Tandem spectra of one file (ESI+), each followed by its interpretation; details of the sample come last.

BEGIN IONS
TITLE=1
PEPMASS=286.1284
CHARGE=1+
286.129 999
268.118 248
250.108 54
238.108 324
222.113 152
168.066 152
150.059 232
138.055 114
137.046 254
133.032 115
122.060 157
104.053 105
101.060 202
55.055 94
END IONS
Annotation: Neutral losses: H2O to 268.118, 2 H2O to 250.108, CH2O2 + H2O to 222.113. Fragments with one fitting formula: 168.066 C8H10NO3+, 138.055 C7H8NO2+, 137.046 C5H5N4O+, 122.060 C7H8NO+, 101.060 C5H9O2+, 55.055 C4H7+. Formula: undetermined. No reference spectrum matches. Elutes at 19 s.

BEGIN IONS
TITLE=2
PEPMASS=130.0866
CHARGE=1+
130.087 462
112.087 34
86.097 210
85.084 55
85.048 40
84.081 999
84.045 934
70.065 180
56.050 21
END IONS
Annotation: [M+H]+ of C6H11NO2; best candidate, uncertain: Pipecolic acid, O=C(O)C1CCCCN1. Likely class: Carboxylic acids and derivatives. Elutes at 20 s.
Peak formulas, by exact mass: 130.087 = C6H12NO2+ (precursor); 86.097 = C5H12N+; 84.081 = C5H10N+; 84.045 = C4H6NO+; 70.065 = C4H8N+
Possible structures for C6H11NO2 [M+H]+ (probability): 69% Pipecolic acid, O=C(O)C1CCCCN1; 31% not listed

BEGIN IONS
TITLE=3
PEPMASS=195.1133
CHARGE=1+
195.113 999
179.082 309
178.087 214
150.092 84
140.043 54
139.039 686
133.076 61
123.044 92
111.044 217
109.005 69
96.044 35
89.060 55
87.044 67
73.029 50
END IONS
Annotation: Ion formula probably C10H15N2O2+. Elutes at 20 s.
Peak formulas, by exact mass: 195.113 = C10H15N2O2+ (precursor); 179.082 = C9H11N2O2+; 178.087 = C10H12NO2+; 150.092 = C9H12NO+; 133.076 = C8H9N2+; 123.044 = C7H7O2+; 111.044 = C6H7O2+; 96.044 = C5H6NO+; 87.044 = C4H7O2+; 73.029 = C3H5O2+

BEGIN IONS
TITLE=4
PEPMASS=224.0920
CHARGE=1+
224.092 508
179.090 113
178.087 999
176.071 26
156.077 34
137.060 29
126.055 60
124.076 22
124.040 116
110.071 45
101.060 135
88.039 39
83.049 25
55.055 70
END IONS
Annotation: C11H14NO4+; most likely C11H13NO4 as [M+H]+. No structure assigned. This scan alone may not settle the call. Elutes at 20 s.
Peak formulas, by exact mass: 224.092 = C11H14NO4+ (precursor); 178.087 = C10H12NO2+; 126.055 = C6H8NO2+; 124.040 = C6H6NO2+; 101.060 = C5H9O2+; 55.055 = C4H7+

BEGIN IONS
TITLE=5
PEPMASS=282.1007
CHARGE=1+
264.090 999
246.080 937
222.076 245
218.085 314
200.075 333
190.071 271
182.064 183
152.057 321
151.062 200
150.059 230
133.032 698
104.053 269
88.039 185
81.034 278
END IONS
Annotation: C10H20NO6S+; most likely C10H19NO6S as [M+H]+. No structure assigned. This scan alone may not settle the call. Elutes at 21 s.
Peak formulas, by exact mass: 264.090 = C10H18NO5S+; 246.080 = C10H16NO4S+; 218.085 = C9H16NO3S+; 200.075 = C9H14NO2S+; 190.071 = C7H12NO5+; 182.064 = C9H12NOS+; 150.059 = C5H12NO2S+; 133.032 = C5H9O2S+; 104.053 = C4H10NS+; 88.039 = C3H6NO2+; 81.034 = C5H5O+

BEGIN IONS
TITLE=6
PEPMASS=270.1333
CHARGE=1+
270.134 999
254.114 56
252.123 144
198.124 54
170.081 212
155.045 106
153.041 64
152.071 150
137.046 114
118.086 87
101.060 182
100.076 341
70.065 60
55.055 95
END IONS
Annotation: Ion formula probably C13H20NO5+. This ion alone may not settle the call. Elutes at 25 s.
Peak formulas, by exact mass: 270.134 = C13H20NO5+ (precursor); 252.123 = C13H18NO4+; 170.081 = C8H12NO3+; 152.071 = C8H10NO2+; 118.086 = C5H12NO2+; 101.060 = C5H9O2+; 100.076 = C5H10NO+; 70.065 = C4H8N+; 55.055 = C4H7+

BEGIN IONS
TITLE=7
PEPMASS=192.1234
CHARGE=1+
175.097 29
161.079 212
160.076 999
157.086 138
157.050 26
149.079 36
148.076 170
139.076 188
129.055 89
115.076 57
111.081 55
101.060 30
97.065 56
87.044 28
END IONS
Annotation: C8H18NO4+; most likely C8H14O4 as [M+NH4]+. No structure assigned. Much of the strong signal is not assigned to this ion. Elutes at 31 s.

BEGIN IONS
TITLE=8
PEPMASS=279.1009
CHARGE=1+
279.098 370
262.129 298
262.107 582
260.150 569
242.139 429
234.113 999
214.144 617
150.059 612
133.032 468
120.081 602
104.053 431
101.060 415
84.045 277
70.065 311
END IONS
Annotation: Ion formula probably C10H19N2O5S+. This scan alone may not settle the call. Elutes at 33 s.
Peak formulas, by exact mass: 150.059 = C5H12NO2S+; 133.032 = C5H9O2S+; 120.081 = C8H10N+; 104.053 = C4H10NS+; 101.060 = C5H9O2+; 84.045 = C4H6NO+; 70.065 = C4H8N+

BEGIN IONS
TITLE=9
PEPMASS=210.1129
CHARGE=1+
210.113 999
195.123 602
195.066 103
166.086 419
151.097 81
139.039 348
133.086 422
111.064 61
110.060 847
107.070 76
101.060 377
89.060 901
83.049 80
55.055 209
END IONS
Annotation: Ion formula C11H16NO3+; adduct and structure open. This scan alone may not settle the call. Elutes at 34 s.
Peak formulas, by exact mass: 210.113 = C11H16NO3+ (precursor); 166.086 = C9H12NO2+; 139.039 = C7H7O3+; 110.060 = C6H8NO+; 107.070 = C4H11O3+; 101.060 = C5H9O2+; 83.049 = C5H7O+; 55.055 = C4H7+

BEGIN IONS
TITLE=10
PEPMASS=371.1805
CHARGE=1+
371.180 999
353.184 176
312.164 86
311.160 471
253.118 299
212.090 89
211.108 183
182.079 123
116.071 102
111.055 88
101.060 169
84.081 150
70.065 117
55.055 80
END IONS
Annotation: Neutral losses: C2H4O2 to 311.160. Fragments with one fitting formula: 116.071 C5H10NO2+, 111.055 C5H7N2O+, 101.060 C5H9O2+, 84.081 C5H10N+, 70.065 C4H8N+, 55.055 C4H7+. Formula: undetermined. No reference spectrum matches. Elutes at 35 s.

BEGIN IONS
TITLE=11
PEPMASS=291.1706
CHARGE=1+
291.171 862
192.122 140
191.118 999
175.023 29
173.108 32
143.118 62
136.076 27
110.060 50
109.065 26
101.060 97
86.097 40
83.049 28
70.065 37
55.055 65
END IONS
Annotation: C16H23N2O3+; most likely C16H22N2O3 as [M+H]+. No structure assigned. This scan alone may not settle the call. Elutes at 39 s.
Peak formulas, by exact mass: 291.171 = C16H23N2O3+ (precursor); 191.118 = C11H15N2O+; 143.118 = C7H15N2O+; 110.060 = C6H8NO+; 101.060 = C5H9O2+; 86.097 = C5H12N+; 55.055 = C4H7+

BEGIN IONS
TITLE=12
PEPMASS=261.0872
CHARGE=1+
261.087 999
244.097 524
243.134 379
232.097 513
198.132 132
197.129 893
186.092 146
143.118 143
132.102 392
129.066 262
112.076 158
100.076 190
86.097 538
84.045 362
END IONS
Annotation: Ion formula probably C13H13N2O4+. The call may need more than this one scan. Much of the strong signal is not assigned to this ion. Elutes at 40 s.

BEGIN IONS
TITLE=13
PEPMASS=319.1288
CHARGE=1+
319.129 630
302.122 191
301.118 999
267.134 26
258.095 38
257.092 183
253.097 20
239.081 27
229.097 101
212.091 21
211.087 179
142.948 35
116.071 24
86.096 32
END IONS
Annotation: C16H19N2O5+; most likely C16H18N2O5 as [M+H]+. No structure assigned. This scan alone may not settle the call. Elutes at 44 s.
Peak formulas, by exact mass: 319.129 = C16H19N2O5+ (precursor); 301.118 = C16H17N2O4+; 257.092 = C14H13N2O3+; 229.097 = C13H13N2O2+; 211.087 = C13H11N2O+
Possible structures for C16H18N2O5 [M+H]+ (probability): 8% 1-(9H-pyrido[3,4-b]indol-1-yl)pentane-1,2,3,4,5-pentol, OCC(O)C(O)C(O)C(O)c1nccc2c1[nH]c1ccccc12 (in silico); 4% OCc1cc2c([nH]c3ccccc32)c(C(O)C(O)C(O)CO)n1; 3% 1-(1H-perimidin-2-yl)pentane-1,2,3,4,5-pentol, OCC(O)C(O)C(O)C(O)C1=Nc2cccc3cccc(c23)N1; 85% not listed

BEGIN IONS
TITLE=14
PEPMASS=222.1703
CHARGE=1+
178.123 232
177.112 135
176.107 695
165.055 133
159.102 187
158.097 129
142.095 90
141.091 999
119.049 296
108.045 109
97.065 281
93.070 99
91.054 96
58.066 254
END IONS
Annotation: Ion formula probably C10H24NO4+. Elutes at 44 s.

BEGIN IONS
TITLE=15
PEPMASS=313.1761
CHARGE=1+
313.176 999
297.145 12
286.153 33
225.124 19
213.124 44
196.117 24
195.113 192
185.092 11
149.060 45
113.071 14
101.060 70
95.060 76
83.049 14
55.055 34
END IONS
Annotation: Ion formula probably C15H25N2O5+. This scan alone may not settle the call. Elutes at 47 s.
Peak formulas, by exact mass: 313.176 = C15H25N2O5+ (precursor); 297.145 = C14H21N2O5+; 286.153 = C13H22N2O5+•; 225.124 = C11H17N2O3+; 213.124 = C10H17N2O3+; 195.113 = C10H15N2O2+; 185.092 = C8H13N2O3+; 149.060 = C9H9O2+; 113.071 = C5H9N2O+; 101.060 = C5H9O2+; 95.060 = C5H7N2+; 83.049 = C5H7O+; 55.055 = C4H7+

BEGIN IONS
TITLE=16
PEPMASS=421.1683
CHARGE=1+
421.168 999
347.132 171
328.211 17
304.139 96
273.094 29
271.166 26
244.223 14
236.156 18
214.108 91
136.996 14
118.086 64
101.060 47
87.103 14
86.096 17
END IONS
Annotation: Fragments with one fitting formula: 118.086 C5H12NO2+, 101.060 C5H9O2+, 86.096 C5H12N+. Formula: undetermined. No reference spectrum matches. Elutes at 48 s.

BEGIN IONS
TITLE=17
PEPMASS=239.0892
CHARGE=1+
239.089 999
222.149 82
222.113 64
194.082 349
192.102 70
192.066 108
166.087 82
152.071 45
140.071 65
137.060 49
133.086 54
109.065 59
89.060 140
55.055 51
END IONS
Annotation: Ion formula probably C10H16NaO5+. This ion alone may not settle the call. Elutes at 49 s.

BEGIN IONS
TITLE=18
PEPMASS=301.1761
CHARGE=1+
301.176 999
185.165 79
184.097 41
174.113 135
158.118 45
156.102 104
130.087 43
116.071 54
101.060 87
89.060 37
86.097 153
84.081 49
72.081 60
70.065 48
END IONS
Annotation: C14H25N2O5+; most likely C14H24N2O5 as [M+H]+. No structure assigned. Elutes at 50 s.
Peak formulas, by exact mass: 301.176 = C14H25N2O5+ (precursor); 185.165 = C10H21N2O+; 184.097 = C9H14NO3+; 174.113 = C8H16NO3+; 158.118 = C8H16NO2+; 156.102 = C8H14NO2+; 130.087 = C6H12NO2+; 116.071 = C5H10NO2+; 101.060 = C5H9O2+; 89.060 = C4H9O2+; 86.097 = C5H12N+; 84.081 = C5H10N+; 72.081 = C4H10N+; 70.065 = C4H8N+

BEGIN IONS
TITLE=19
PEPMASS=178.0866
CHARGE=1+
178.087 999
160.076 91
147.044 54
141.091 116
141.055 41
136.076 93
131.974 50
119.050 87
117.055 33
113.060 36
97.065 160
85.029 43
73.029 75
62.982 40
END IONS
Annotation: Neutral losses: H2O to 160.076, CH5N to 147.044, C2H2O to 136.076. Fragments with one fitting formula: 136.076 C8H10NO+, 97.065 C6H9O+, 85.029 C4H5O2+, 73.029 C3H5O2+. Formula: undetermined. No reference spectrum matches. Elutes at 51 s.

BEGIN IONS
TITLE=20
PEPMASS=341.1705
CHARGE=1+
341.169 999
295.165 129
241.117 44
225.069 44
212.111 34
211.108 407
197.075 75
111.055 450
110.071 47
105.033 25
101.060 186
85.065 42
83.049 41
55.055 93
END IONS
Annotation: [M+H]+ of C16H24N2O6; best candidate, uncertain: Miridesap, O=C(O)C1CCCN1C(=O)CCCCC(=O)N1CCCC1C(=O)O. This scan alone may not settle the call. Elutes at 53 s.
Peak formulas, by exact mass: 341.169 = C16H25N2O6+ (precursor); 295.165 = C15H23N2O4+; 211.108 = C10H15N2O3+; 111.055 = C5H7N2O+; 105.033 = C7H5O+; 101.060 = C5H9O2+; 85.065 = C5H9O+; 83.049 = C5H7O+; 55.055 = C4H7+
Possible structures for C16H24N2O6 [M+H]+ (probability): 50% Miridesap, O=C(O)C1CCCN1C(=O)CCCCC(=O)N1CCCC1C(=O)O; 50% not listed

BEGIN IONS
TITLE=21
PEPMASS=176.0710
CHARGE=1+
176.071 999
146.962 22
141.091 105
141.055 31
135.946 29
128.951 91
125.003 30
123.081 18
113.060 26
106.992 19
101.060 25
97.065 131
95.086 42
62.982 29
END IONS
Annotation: Ion formula probably C10H10NO2+. May be an in-source fragment. Elutes at 54 s.

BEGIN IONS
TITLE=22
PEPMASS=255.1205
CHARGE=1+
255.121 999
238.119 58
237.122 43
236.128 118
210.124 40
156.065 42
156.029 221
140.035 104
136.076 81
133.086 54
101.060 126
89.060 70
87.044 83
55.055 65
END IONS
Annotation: Fragments with one fitting formula: 136.076 C8H10NO+, 133.086 C6H13O3+, 101.060 C5H9O2+, 89.060 C4H9O2+, 87.044 C4H7O2+, 55.055 C4H7+. Formula: undetermined. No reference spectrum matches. Elutes at 55 s.

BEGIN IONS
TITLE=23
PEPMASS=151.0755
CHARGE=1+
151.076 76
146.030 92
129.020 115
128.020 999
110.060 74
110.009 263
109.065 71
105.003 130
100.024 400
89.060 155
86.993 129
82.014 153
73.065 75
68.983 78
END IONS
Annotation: C9H11O2+; most likely C9H10O2 as [M+H]+. No structure assigned. Much of the strong signal is not assigned to this ion. Elutes at 56 s.

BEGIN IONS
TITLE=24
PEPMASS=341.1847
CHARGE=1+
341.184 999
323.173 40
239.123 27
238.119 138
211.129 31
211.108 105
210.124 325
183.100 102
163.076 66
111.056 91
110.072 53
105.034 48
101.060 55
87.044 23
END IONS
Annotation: Ion formula probably C15H25N4O5+. Elutes at 57 s.
Peak formulas, by exact mass: 341.184 = C15H25N4O5+ (precursor); 323.173 = C15H23N4O4+; 238.119 = C11H16N3O3+; 211.108 = C10H15N2O3+; 210.124 = C10H16N3O2+; 183.100 = C8H13N3O2+•; 163.076 = C10H11O2+; 111.056 = C5H7N2O+; 110.072 = C5H8N3+; 105.034 = C7H5O+; 101.060 = C5H9O2+; 87.044 = C4H7O2+

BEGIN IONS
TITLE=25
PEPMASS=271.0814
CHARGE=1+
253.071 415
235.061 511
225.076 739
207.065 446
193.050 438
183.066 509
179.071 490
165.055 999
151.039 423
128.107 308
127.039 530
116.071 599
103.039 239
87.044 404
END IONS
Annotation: Neutral losses: H2O to 253.071, 2 H2O to 235.061, CH2O2 to 225.076, CH2O2 + H2O to 207.065. Fragments with one fitting formula: 127.039 C6H7O3+, 116.071 C5H10NO2+, 103.039 C4H7O3+, 87.044 C4H7O2+. Formula: undetermined. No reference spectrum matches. Elutes at 59 s.

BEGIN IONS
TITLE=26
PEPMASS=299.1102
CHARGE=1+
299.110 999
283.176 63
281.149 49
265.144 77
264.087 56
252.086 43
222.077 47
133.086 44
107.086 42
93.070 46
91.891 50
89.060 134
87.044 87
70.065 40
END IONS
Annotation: Fragments with one fitting formula: 133.086 C6H13O3+, 107.086 C8H11+, 93.070 C7H9+, 89.060 C4H9O2+, 87.044 C4H7O2+, 70.065 C4H8N+. Formula: undetermined. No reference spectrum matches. Elutes at 60 s.

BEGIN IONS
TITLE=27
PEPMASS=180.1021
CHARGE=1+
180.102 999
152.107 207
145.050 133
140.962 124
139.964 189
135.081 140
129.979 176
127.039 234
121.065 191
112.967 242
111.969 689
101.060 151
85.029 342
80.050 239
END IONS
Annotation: Neutral losses: CO to 152.107, CH3NO to 135.081. Fragments with one fitting formula: 152.107 C9H14NO+, 135.081 C9H11O+, 121.065 C8H9O+, 101.060 C5H9O2+, 85.029 C4H5O2+, 80.050 C5H6N+. Formula: undetermined. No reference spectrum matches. Elutes at 63 s.

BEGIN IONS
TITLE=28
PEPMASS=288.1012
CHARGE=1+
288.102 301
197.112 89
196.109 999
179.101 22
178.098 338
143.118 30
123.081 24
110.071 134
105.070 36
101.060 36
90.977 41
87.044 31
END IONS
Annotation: Fragments with one fitting formula: 110.071 C5H8N3+. Candidate ion formulas, none certain: C11H18N3O4S+ (score 0.24, explains 80%). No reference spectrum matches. Elutes at 63 s.

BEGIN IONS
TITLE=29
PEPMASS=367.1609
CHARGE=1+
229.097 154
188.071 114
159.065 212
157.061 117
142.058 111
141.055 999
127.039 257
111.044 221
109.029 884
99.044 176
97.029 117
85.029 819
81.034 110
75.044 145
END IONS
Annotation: Fragments with one fitting formula: 159.065 C7H11O4+, 157.061 C6H9N2O3+, 141.055 C7H9O3+, 127.039 C6H7O3+, 111.044 C6H7O2+, 109.029 C6H5O2+, 99.044 C5H7O2+, 97.029 C5H5O2+, 85.029 C4H5O2+, 81.034 C5H5O+, 75.044 C3H7O2+. Formula: undetermined. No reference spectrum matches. Elutes at 64 s.

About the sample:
Organism: Homo sapiens
Mass spectrometer: Q Exactive
Study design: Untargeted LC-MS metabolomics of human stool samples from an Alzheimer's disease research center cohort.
Sample metadata: material: stool
Project: U19 Stanford ADRC Samples
Tags: metabolomics, stool samples
Accession: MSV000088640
